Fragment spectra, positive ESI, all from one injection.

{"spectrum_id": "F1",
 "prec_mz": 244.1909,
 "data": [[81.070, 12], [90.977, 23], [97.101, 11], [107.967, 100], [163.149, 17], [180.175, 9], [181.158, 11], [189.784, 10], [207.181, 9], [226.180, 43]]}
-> Ion C13H26NO3+, likely [M+H]+ of C13H25NO3; structure open. Much of the strong signal is not assigned to this ion. tR 20.8 min. Energy setting: 30.

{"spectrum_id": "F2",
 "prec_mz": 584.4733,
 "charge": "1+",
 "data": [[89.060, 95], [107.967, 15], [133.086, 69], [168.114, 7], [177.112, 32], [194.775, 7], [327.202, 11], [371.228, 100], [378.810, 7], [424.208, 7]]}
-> Tentatively CCCCCCCCCCCCCCOCCOCCOCCOCCOCCOCCOCCOCCO or a related isomer (C30H62O9, [M+NH4]+). Class: Organooxygen compounds. tR 20.8 min. Energy setting: 30.
Structure candidates for C30H62O9 [M+NH4]+, most likely first: CCCCCCCCCCCCCCOCCOCCOCCOCCOCCOCCOCCOCCO (0.58); something else (0.42)
Peaks: 371.228 C16H35O9+; 327.202 C14H31O8+; 177.112 C8H17O4+; 133.086 C6H13O3+; 89.060 C4H9O2+

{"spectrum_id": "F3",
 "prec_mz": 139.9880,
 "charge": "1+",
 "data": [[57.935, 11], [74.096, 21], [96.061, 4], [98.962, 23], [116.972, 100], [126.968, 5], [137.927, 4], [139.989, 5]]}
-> Reads as inorganic or metal-containing ion. A better scan would help confirm this. tR 20.8 min. Energy setting: 30.

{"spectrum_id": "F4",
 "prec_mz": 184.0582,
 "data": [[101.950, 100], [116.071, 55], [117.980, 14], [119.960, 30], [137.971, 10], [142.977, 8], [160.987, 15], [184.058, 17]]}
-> Reads as inorganic or metal-containing ion. tR 20.8 min. Energy setting: 30.

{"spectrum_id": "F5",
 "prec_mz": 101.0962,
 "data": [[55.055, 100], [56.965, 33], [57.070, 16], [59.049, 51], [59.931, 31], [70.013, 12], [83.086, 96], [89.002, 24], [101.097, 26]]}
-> Ion C6H13O+, likely [M+H]+ of C6H12O; structure open. The spectrum may be mixed. tR 20.8 min. Energy setting: 30.
Structure candidates for C6H12O [M+H]+, most likely first: Methyl isobutyl ketone, CC(=O)CC(C)C (0.34); 3-Hexen-1-ol, CCC=CCCO (0.03); Ethyl isopropyl ketone, CCC(=O)C(C)C (0.03); something else (0.60)
Peaks: 101.097 C6H13O+ precursor; 83.086 C6H11+ (H2O lost); 59.049 C3H7O+ (C3H6 lost); 57.070 C4H9+ (C2H4O lost); 55.055 C4H7+ (C2H6O lost)

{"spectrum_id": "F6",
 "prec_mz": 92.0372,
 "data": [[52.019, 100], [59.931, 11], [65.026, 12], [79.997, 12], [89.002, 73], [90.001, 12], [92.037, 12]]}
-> Precursor loses HCN to 65.026. By mass alone: 52.019 C3H2N+. tR 20.8 min. Energy setting: 30.

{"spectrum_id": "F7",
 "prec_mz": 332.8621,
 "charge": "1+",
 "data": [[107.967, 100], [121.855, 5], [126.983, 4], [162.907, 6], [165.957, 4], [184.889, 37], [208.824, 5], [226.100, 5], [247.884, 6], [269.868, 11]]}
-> Reads as inorganic or metal-containing ion. tR 20.9 min. Energy setting: 30.

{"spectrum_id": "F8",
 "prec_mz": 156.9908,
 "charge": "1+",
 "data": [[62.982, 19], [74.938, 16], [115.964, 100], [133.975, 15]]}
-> Reads as inorganic or metal-containing ion. tR 20.9 min. Energy setting: 30.

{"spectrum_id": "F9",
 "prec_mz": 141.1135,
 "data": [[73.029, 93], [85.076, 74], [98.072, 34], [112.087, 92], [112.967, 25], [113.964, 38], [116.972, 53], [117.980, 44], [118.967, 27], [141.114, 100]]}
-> Composition C6H13N4+; not identified further. The spectrum may be mixed. tR 20.9 min. Energy setting: 30.

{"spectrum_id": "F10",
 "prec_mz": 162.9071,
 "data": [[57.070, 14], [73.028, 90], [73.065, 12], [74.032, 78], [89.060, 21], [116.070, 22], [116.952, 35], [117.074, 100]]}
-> No confident match or formula. The spectrum may be mixed. tR 20.9 min. Energy setting: 30.

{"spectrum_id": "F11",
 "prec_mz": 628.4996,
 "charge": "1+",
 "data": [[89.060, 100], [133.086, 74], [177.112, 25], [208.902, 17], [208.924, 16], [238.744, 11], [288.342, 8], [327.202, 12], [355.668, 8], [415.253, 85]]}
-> Tentatively CCCCCCCCCCCCCCOCCOCCOCCOCCOCCOCCOCCOCCOCCO or a related isomer (C32H66O10, [M+NH4]+). Class: Organooxygen compounds. tR 20.9 min. Energy setting: 30.
Structure candidates for C32H66O10 [M+NH4]+, most likely first: CCCCCCCCCCCCCCOCCOCCOCCOCCOCCOCCOCCOCCOCCO (0.63); something else (0.37)
Peaks: 415.253 C18H39O10+; 327.202 C14H31O8+; 177.112 C8H17O4+; 133.086 C6H13O3+; 89.060 C4H9O2+

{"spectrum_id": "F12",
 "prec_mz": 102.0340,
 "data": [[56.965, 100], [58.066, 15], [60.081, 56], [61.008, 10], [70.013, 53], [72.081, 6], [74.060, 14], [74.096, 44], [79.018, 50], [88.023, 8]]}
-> Unassigned. The spectrum may be mixed. tR 20.9 min. Energy setting: 30.

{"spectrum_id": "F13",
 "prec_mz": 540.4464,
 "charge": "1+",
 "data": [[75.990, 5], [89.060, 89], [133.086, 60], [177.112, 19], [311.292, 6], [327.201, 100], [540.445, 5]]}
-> Tentatively CCCCCCCCCCCCCCOCCOCCOCCOCCOCCOCCOCCO or a related isomer (C28H58O8, [M+NH4]+). Class: Organooxygen compounds. tR 20.9 min. Energy setting: 30.
Structure candidates for C28H58O8 [M+NH4]+, most likely first: CCCCCCCCCCCCCCOCCOCCOCCOCCOCCOCCOCCO (0.61); something else (0.39)
Peaks: 540.445 C28H62NO8+ precursor; 327.201 C14H31O8+

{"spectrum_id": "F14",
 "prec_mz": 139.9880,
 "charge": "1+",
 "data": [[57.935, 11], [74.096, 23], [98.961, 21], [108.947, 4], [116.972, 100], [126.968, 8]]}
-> Probably not a sample metabolite as such: nickel adduct ion, NiC4H6N2+. tR 20.9 min. Energy setting: 30.

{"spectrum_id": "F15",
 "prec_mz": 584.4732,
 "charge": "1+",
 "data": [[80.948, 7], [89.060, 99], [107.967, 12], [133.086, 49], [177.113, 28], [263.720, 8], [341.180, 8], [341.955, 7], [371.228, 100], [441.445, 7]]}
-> Tentatively CCCCCCCCCCCCCCOCCOCCOCCOCCOCCOCCOCCOCCO or a related isomer (C30H62O9, [M+NH4]+). Class: Organooxygen compounds. tR 20.9 min. Energy setting: 30.
Structure candidates for C30H62O9 [M+NH4]+, most likely first: CCCCCCCCCCCCCCOCCOCCOCCOCCOCCOCCOCCOCCO (0.58); something else (0.42)
Peaks: 371.228 C16H35O9+; 177.113 C8H17O4+; 133.086 C6H13O3+; 89.060 C4H9O2+

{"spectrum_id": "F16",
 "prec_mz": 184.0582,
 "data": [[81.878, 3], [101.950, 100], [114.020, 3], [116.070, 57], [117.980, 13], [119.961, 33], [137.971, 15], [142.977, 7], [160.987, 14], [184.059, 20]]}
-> Reads as inorganic or metal-containing ion. tR 20.9 min. Energy setting: 30.

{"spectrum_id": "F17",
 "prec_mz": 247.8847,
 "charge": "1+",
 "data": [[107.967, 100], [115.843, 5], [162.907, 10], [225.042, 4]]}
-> Reads as inorganic or metal-containing ion. tR 20.9 min. Energy setting: 30.

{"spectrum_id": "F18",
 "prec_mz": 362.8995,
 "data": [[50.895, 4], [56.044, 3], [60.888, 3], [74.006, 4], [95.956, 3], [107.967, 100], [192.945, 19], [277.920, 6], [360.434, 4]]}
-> Probably not a sample metabolite as such: salt cluster ion, N4O12Na5+. tR 20.9 min. Energy setting: 30.

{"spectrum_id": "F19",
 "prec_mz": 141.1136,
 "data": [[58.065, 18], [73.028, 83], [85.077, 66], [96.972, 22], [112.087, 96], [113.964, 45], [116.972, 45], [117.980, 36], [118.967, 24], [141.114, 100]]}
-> Best structure, with high confidence: Methenamine, C1N2CN3CN1CN(C2)C3 (C6H12N4, [M+H]+). The spectrum may be mixed. tR 20.9 min. Energy setting: 30.

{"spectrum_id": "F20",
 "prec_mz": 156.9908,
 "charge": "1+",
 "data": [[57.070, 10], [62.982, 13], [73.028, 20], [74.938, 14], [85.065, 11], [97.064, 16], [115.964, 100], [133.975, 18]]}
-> Reads as inorganic or metal-containing ion. tR 20.9 min. Energy setting: 30.

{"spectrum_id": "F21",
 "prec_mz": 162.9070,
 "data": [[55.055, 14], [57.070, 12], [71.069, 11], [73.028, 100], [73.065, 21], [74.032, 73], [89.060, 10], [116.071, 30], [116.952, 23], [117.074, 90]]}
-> No annotation. The spectrum may be mixed. tR 20.9 min. Energy setting: 30.

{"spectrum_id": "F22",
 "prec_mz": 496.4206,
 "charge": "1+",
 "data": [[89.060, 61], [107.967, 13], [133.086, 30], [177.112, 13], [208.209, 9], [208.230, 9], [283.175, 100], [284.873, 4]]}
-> Ion C26H58NO7+, likely [M+NH4]+ of C26H54O7; structure open. tR 21.0 min. Energy setting: 30.
Structure candidates for C26H54O7 [M+NH4]+, most likely first: 3,6,9,12,15,18-Hexaoxadotriacontan-1-ol, CCCCCCCCCCCCCCOCCOCCOCCOCCOCCOCCO (0.30); CCCCCCCCCCCCC(C)OCCOCCOCCOCCOCCOCCO (in silico) (0.07); something else (0.63)
Peaks: 283.175 C12H27O7+

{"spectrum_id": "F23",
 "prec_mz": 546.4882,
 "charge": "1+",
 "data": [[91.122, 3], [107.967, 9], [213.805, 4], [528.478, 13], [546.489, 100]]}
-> Tentative composition C35H64NO3+. tR 21.0 min. Energy setting: 30.

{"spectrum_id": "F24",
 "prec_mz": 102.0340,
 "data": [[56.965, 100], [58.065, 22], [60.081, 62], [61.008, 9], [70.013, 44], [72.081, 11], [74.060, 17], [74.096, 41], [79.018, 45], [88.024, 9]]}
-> Unknown. tR 21.0 min. Energy setting: 30.

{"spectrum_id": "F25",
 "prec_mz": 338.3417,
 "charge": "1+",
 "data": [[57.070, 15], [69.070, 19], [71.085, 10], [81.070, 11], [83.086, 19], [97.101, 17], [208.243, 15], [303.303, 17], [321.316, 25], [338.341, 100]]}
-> A weak lead: FA 22:1 amide, C22H43NO, [M+H]+. tR 21.0 min. Energy setting: 30.
Peaks: 338.341 C22H44NO+ precursor; 321.316 C22H41O+ (NH3 lost); 97.101 C7H13+; 83.086 C6H11+; 81.070 C6H9+; 71.085 C5H11+; 69.070 C5H9+; 57.070 C4H9+

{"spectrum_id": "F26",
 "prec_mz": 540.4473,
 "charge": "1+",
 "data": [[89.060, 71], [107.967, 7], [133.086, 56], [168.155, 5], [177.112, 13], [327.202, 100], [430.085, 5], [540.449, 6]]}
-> Tentatively CCCCCCCCCCCCCCOCCOCCOCCOCCOCCOCCOCCO or a related isomer (C28H58O8, [M+NH4]+). Class: Organooxygen compounds. tR 21.0 min. Energy setting: 30.
Structure candidates for C28H58O8 [M+NH4]+, most likely first: CCCCCCCCCCCCCCOCCOCCOCCOCCOCCOCCOCCO (0.60); something else (0.40)
Peaks: 540.449 C28H62NO8+ precursor; 327.202 C14H31O8+

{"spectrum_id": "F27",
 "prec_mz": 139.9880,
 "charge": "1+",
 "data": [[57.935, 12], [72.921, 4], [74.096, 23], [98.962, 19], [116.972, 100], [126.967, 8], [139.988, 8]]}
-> Reads as inorganic or metal-containing ion. A better scan would help confirm this. tR 21.0 min. Energy setting: 30.

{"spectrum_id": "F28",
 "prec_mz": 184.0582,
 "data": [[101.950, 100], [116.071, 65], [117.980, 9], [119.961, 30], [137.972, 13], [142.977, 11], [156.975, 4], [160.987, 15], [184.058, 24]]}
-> Reads as inorganic or metal-containing ion. tR 21.0 min. Energy setting: 30.

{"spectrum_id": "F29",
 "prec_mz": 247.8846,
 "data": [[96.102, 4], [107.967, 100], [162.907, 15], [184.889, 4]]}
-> Reads as inorganic or metal-containing ion. A better scan would help confirm this. tR 21.0 min. Energy setting: 30.

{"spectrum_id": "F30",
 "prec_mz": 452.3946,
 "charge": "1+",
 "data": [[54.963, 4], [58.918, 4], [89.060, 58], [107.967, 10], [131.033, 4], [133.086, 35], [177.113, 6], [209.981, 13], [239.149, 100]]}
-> Likely CCCCCCCCCCCCCCOCCOCCOCCOCCOCCO or a close isomer (C24H50O6, [M+NH4]+). Class: Organooxygen compounds. tR 21.0 min. Energy setting: 30.
Structure candidates for C24H50O6 [M+NH4]+, most likely first: CCCCCCCCCCCCCCOCCOCCOCCOCCOCCO (0.73); something else (0.27)
Peaks: 239.149 C10H23O6+; 131.033 C5H7O4+

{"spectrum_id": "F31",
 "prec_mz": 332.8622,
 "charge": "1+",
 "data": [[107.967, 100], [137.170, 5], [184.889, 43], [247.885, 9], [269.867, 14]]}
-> Reads as inorganic or metal-containing ion. tR 21.0 min. Energy setting: 30.

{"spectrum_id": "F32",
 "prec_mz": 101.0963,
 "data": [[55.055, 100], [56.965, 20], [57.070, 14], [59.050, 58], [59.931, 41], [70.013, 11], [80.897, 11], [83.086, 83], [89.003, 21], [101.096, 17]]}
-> Ion C6H13O+, likely [M+H]+ of C6H12O; structure open. The spectrum may be mixed. tR 21.0 min. Energy setting: 30.
Structure candidates for C6H12O [M+H]+, most likely first: Methyl isobutyl ketone, CC(=O)CC(C)C (0.34); 3-Hexen-1-ol, CCC=CCCO (0.03); Ethyl isopropyl ketone, CCC(=O)C(C)C (0.03); something else (0.60)
Peaks: 101.096 C6H13O+ precursor; 83.086 C6H11+ (H2O lost); 59.050 C3H7O+ (C3H6 lost); 57.070 C4H9+ (C2H4O lost); 55.055 C4H7+ (C2H6O lost)

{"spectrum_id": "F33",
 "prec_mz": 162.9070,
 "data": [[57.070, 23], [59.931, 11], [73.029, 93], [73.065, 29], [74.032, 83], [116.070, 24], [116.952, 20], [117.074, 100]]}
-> Unknown. The spectrum may be mixed. tR 21.0 min. Energy setting: 30.

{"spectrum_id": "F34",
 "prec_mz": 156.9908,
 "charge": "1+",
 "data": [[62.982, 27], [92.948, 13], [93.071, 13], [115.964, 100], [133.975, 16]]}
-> Reads as inorganic or metal-containing ion. tR 21.0 min. Energy setting: 30.

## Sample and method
Acquired on: Thermo Q Exactive Orbitrap
Run type: pooled QC
Run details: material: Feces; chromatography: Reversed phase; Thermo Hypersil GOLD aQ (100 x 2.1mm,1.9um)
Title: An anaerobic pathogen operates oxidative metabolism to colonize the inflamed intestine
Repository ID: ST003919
